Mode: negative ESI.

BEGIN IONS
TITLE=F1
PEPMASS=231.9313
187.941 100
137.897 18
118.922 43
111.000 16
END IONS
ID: Reads as inorganic or metal-containing ion. Observed at 5.5 min. Energy setting: 21.5.

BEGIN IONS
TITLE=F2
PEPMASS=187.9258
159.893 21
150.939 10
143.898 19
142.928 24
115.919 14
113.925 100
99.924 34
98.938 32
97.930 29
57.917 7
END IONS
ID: Reads as inorganic or metal-containing ion. Observed at 5.5 min. Energy setting: 21.5.

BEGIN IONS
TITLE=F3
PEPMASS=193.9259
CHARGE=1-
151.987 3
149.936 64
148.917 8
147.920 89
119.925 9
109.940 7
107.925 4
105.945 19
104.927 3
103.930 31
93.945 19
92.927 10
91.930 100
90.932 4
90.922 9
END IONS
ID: Reads as inorganic or metal-containing ion. Observed at 5.5 min. Energy setting: 21.5.

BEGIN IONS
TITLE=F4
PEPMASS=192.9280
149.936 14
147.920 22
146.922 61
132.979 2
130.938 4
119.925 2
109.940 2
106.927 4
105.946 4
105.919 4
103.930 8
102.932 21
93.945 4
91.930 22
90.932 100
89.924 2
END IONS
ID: Reads as inorganic or metal-containing ion. Observed at 5.5 min. Energy setting: 21.5.

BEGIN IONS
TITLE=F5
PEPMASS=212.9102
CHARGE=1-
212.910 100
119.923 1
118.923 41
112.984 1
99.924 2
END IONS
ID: Reads as inorganic or metal-containing ion. Observed at 5.6 min. Energy setting: 21.5.

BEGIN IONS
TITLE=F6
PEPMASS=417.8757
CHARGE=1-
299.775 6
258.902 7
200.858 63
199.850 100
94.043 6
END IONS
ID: Reads as inorganic or metal-containing ion. Observed at 5.5 min. Energy setting: 21.5.

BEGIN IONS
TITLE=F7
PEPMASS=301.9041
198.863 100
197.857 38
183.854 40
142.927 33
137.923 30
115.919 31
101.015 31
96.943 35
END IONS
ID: Reads as inorganic or metal-containing ion. Observed at 5.5 min. Energy setting: 21.5.

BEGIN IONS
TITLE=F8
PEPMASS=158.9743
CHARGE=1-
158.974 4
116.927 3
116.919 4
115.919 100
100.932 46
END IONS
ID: Reads as inorganic or metal-containing ion. Observed at 5.5 min. Energy setting: 21.5.

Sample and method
Sample origin: Solanum lycopersicum
MS platform: Thermo Q Exactive Plus Orbitrap
Preparation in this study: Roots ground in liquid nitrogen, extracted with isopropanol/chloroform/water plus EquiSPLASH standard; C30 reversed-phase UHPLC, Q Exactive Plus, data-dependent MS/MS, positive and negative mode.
Sample: strain: Moneymaker; treatment: hypoxia (48 h waterlogging); method: C30 reversed phase, negative mode; material: roots; extract: isopropanol/chloroform/methanol lipid extraction
Title: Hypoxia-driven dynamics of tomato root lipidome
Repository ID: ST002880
